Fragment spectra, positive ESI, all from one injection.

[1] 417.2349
strong (>30%): 149.0223 [C8H5O3+] 133.0853
medium (5-30%): 415.2204 415.1700 414.2143 414.1858 413.2150 399.1584 373.1998 [C22H29O5+ (loss of CH4N2)] 355.1903 [C22H27O4+ (loss of CH6N2O)] 339.0747 325.1911 [C20H25N2O2+ (loss of C3H8O3)] 294.1541 289.1371 288.1384 [C20H18NO+ (loss of C3H15NO4)] 276.1601 [C16H22NO3+ (loss of C7H11NO2)] 265.0918 254.1297 252.1348 [C17H18NO+ (loss of C6H15NO4)] 225.1370 [C15H17N2+ (loss of C8H16O5)] 213.1380 [C14H17N2+] 210.0945 202.1275 200.1069 [C13H14NO+] 191.1149 [C11H15N2O+] 185.1193 177.1138 174.0878 166.0895 146.0941 [C10H12N+] 144.0721 144.0452 [C9H6NO+] 128.0694 [C6H10NO2+] 127.1480 [C9H19+] 105.0343 [C7H5O+] 102.0675
Call: Ion C23H33N2O5+, likely [M+H]+ of C23H32N2O5; structure open. This scan alone may not settle the call. (p = 0.72). It comes off at 339 s.

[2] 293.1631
strong (>30%): 147.0801 [C10H11O+ (loss of C9H10N2)] 146.0956 [C10H12N+ (loss of C9H9NO)] 129.0691
medium (5-30%): 290.1178 276.1425 228.1380 [C15H18NO+ (loss of C4H3N)] 214.1227 [C14H16NO+ (loss of C5H5N)] 210.1275 [C15H16N+ (loss of C4H5NO)] 184.1036 172.1115 [C12H14N+ (loss of C7H7NO)] 164.1059 [C10H14NO+ (loss of C9H7N)] 163.0995 162.0916 [C10H12NO+ (loss of C9H9N)] 158.0817 152.0700 147.0964 144.0802 140.0696 134.0957 [C9H12N+ (loss of C10H9NO)] 131.0728 130.0685 128.0626 124.0752 [C7H10NO+ (loss of C12H11N)] 123.0911 [C7H11N2+ (loss of C12H10O)] 120.0800 [C8H10N+ (loss of C11H11NO)] 119.0846 [C9H11+ (loss of C10H10N2O)] 117.0685 [C9H9+ (loss of C10H12N2O)] 116.0484 [C8H6N+ (loss of C11H15NO)] 111.0429 110.0595 [C6H8NO+ (loss of C13H13N)] 108.0798 [C7H10N+ (loss of C12H11NO)] 105.0685 [C8H9+ (loss of C11H12N2O)] 103.0529 [C8H7+ (loss of C11H14N2O)] 99.0904 [C5H11N2+ (loss of C14H10O)] 98.0589 [C5H8NO+ (loss of C14H13N)] 97.0749 [C5H9N2+ (loss of C14H12O)]
Call: Ion formula probably C19H21N2O+. This ion alone may not settle the call. (p = 0.80). It comes off at 348 s.

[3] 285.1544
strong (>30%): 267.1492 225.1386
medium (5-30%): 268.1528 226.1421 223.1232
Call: Reads as calcium adduct ion (CaC14H29OS+). (p = 0.56). It comes off at 306 s.

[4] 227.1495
strong (>30%): 149.1068 [C9H13N2+ (loss of C6H6)]
medium (5-30%): 150.1102 135.0911 [C8H11N2+ (loss of C7H8)] 121.0752 [C7H9N2+ (loss of C8H10)] 108.0672
weak (<5%): 144.0803
Call: Ion C15H19N2+, likely [M+H]+ of C15H18N2; structure open. (p = 0.79). It comes off at 304 s.

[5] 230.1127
strong (>30%): 212.1069 [C14H14NO+ (loss of H2O)] 156.0802 [C11H10N+ (loss of C3H6O2)]
medium (5-30%): 213.1100 184.1122 [C13H14N+ (loss of CH2O2)] 160.1117 [C11H14N+ (loss of C3H2O2)] 159.1041 158.0968 [C11H12N+ (loss of C3H4O2)] 129.0690 128.0614 115.0534 [C9H7+ (loss of C5H9NO2)]
weak (<5%): 186.1153 141.0693 [C11H9+ (loss of C3H7NO2)]
Call: Ion C14H16NO2+, likely [M+H]+ of C14H15NO2; structure open. (p = 0.84). It comes off at 348 s.

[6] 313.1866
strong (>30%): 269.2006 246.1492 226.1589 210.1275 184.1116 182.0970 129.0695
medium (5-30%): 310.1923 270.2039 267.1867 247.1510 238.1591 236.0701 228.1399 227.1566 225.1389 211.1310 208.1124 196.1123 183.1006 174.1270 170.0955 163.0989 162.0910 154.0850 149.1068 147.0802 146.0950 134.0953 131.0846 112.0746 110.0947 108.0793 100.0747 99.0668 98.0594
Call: Tentative formulas, best first: C19H25N2O2+ 0.09. It comes off at 329 s.

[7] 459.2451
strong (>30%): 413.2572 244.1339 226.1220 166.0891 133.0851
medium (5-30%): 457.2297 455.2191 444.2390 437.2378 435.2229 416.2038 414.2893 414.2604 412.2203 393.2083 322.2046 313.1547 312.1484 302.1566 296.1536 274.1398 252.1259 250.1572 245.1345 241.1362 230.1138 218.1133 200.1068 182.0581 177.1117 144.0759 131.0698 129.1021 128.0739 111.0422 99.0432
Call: Tentative formulas, best first: C25H35N2O6+ 0.16. It comes off at 338 s.

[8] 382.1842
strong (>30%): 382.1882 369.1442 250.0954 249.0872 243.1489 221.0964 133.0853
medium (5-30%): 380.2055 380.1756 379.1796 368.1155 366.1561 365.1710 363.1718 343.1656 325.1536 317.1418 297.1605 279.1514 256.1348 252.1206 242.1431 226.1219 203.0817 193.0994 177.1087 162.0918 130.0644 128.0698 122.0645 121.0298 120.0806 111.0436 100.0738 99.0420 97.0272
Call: Ion formula probably C19H28NO7+. This scan alone may not settle the call. It comes off at 318 s.

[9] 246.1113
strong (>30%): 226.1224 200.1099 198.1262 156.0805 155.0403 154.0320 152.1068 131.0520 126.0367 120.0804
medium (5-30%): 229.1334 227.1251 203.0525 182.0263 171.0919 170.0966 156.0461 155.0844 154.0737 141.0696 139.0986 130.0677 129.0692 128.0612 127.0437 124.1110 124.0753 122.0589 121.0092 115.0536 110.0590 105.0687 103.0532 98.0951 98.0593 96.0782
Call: Ion formula probably C14H16NO3+. It comes off at 349 s.

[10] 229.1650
strong (>30%): 200.1295 199.1228 [C13H15N2+ (loss of C2H6)] 151.1224 [C9H15N2+ (loss of C6H6)]
medium (5-30%): 201.1332 173.1071 [C11H13N2+ (loss of C4H8)] 136.0989 121.0754 [C7H9N2+ (loss of C8H12)] 95.0591 [C5H7N2+ (loss of C10H14)]
weak (<5%): 122.0819
Call: Ion formula probably C15H21N2+. (p = 0.68). It comes off at 336 s.

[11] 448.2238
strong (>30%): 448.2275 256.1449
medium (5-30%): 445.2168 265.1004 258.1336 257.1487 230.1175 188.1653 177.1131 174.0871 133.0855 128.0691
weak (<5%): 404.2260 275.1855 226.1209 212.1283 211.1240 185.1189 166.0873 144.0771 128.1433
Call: Tentative formulas, best first: C23H34N3O4S+ 0.09. Low-mass fragments fit 128.1433 C8H18N+. It comes off at 334 s.

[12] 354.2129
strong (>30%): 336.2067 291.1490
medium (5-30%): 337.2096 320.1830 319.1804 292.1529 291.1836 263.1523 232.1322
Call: Tentative formulas, best first: C21H28N3O2+ 0.26. It comes off at 326 s.

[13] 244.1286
strong (>30%): 226.1225 [C15H16NO+ (loss of H2O)] 198.1276 [C14H16N+ (loss of CH2O2)] 156.0804 [C11H10N+ (loss of C4H8O2)]
medium (5-30%): 227.1256 199.1308 185.0835 184.0758 [C12H10NO+ (loss of C3H8O)] 170.0962 [C12H12N+ (loss of C3H6O2)] 157.0845 153.0759 141.0695 [C11H9+ (loss of C4H9NO2)] 129.0690 128.0616 124.0749 [C7H10NO+ (loss of C8H8O)] 115.0533 [C9H7+ (loss of C6H11NO2)]
Call: Ion formula probably C15H18NO2+. This scan alone may not settle the call. (p = 0.68). It comes off at 342 s.

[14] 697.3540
strong (>30%): 697.3593 [precursor]
medium (5-30%): 473.2285 [C21H38NaO10+] 380.1648 362.1283 332.1223 331.1489 288.1590 287.1602 245.1120 144.0800 133.0833 [C6H13O3+] 133.0661 112.0855 110.0719
weak (<5%): 548.0979 472.1667 426.1932 421.2180 404.2305 368.1199 360.1561 359.1858 352.1448 343.1713 342.2028 334.1704 332.1676 325.1591 307.1175 [C16H19O6+] 289.1574 281.0921 229.1563 228.1079 215.1375 156.0775 129.1045
Call: Ion formula probably C30H58NaO16+. This ion alone may not settle the call. (p = 0.71). It comes off at 313 s.

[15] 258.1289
strong (>30%): 194.1177 [C11H16NO2+ (loss of CH2O2 + H2O)] 152.1064 [C9H14NO+ (loss of C3H6O4)] 148.1116 [C10H14N+ (loss of C2H6O5)] 96.0433 [C5H6NO+ (loss of C7H14O4)]
medium (5-30%): 218.1180 216.1051 214.0865 212.1282 [C11H18NO3+ (loss of CH2O2)] 195.1216 166.1227 [C10H16NO+ (loss of C2H4O4)] 153.1100 134.0958 [C9H12N+ (loss of C3H8O5)] 131.0488 [C9H7O+ (loss of C3H13NO4)] 130.0855 [C6H12NO2+ (loss of C6H8O3)] 130.0645 [C9H8N+ (loss of C3H12O5)] 129.0698 129.0541 [C6H9O3+ (loss of C6H11NO2)] 128.0698 [C6H10NO2+ (loss of C6H10O3)] 113.0588 [C6H9O2+ (loss of C6H11NO3)] 112.0749 [C6H10NO+ (loss of C6H10O4)] 112.0507 111.0432 [C6H7O2+ (loss of C6H13NO3)] 110.0591 [C6H8NO+ (loss of C6H12O4)] 105.0335 [C7H5O+ (loss of C5H15NO4)] 95.0478 [C6H7O+ (loss of C6H13NO4)]
weak (<5%): 225.1385 176.1077 [C11H14NO+ (loss of CH6O4)] 168.1019 [C9H14NO2+ (loss of C3H6O3)] 140.1064 [C8H14NO+ (loss of C4H6O4)] 133.0877 103.0531 [C8H7+ (loss of C4H13NO5)]
Call: Ion C12H20NO5+, likely [M+H]+ of C12H19NO5; structure open. (p = 0.73). It comes off at 321 s.

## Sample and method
Sample origin: Photorhabdus or Xenorhabdus
Instrument: impact
Study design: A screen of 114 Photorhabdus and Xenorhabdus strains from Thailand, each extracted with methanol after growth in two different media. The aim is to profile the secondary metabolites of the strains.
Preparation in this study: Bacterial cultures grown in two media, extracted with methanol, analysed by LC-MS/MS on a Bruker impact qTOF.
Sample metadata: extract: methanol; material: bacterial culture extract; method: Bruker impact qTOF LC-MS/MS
Title: PhotoXeno Thai screen
Tags: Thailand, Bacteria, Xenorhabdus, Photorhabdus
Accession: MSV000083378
